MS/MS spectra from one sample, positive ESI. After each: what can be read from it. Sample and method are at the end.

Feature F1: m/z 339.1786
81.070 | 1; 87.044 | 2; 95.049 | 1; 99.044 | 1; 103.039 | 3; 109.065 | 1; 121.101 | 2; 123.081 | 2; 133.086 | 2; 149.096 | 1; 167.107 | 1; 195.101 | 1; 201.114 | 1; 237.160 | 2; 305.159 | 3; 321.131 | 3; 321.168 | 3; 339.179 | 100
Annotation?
Best ion formula, uncertain: C16H28NaO6+. Confidence 0.56. It comes off at 1.9 min.
Annotated peaks: m/z 339.179 C16H28NaO6+ (precursor); m/z 321.168 C16H26NaO5+ (H2O lost); m/z 201.114 C10H17O4+ (C6H11NaO2 lost); m/z 167.107 C10H15O2+ (C6H13NaO4 lost); m/z 149.096 C10H13O+ (C6H15NaO5 lost); m/z 133.086 C6H13O3+; m/z 123.081 C8H11O+; m/z 121.101 C9H13+; m/z 109.065 C7H9O+; m/z 103.039 C4H7O3+; m/z 99.044 C5H7O2+; m/z 95.049 C6H7O+; m/z 87.044 C4H7O2+; m/z 81.070 C6H9+

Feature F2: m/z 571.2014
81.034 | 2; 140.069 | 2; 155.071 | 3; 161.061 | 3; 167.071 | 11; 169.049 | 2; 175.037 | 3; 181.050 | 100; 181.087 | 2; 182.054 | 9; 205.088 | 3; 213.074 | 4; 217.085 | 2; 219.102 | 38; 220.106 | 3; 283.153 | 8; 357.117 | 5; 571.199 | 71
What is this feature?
Ion C26H35O14+, likely [M+H]+ of C26H34O14; structure open. Confidence 0.84. It comes off at 1.9 min.
Annotated peaks: m/z 571.199 C26H35O14+ (precursor); m/z 357.117 C16H21O9+; m/z 283.153 C15H23O5+; m/z 219.102 C13H15O3+; m/z 181.050 C9H9O4+; m/z 167.071 C9H11O3+

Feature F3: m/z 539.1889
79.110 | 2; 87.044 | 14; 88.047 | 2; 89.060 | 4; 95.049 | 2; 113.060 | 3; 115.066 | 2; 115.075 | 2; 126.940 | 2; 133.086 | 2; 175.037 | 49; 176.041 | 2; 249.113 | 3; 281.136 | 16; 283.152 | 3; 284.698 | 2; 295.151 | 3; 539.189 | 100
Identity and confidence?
Ion C27H32NaO10+, likely [M+Na]+ of C27H32O10; structure open. Another ion of the same compound would help confirm this. Confidence 0.71. It comes off at 1.9 min.
Annotated peaks: m/z 539.189 C27H32NaO10+ (precursor); m/z 295.151 C14H24NaO5+; m/z 283.152 C13H24NaO5+; m/z 281.136 C13H22NaO5+; m/z 249.113 C14H17O4+; m/z 175.037 C8H8NaO3+; m/z 133.086 C6H13O3+; m/z 113.060 C6H9O2+; m/z 95.049 C6H7O+; m/z 89.060 C4H9O2+; m/z 87.044 C4H7O2+

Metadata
Organism or sample type: Homo sapiens
Instrument: Q Exactive
Study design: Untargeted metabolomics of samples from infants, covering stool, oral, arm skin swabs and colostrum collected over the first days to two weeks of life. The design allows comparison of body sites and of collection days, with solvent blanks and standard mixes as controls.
Run details: method: C18 reverse phase, positive ESI, Q Exactive; extract: ethanol-water (9:1); material: arm skin swab; time: day 1
MassIVE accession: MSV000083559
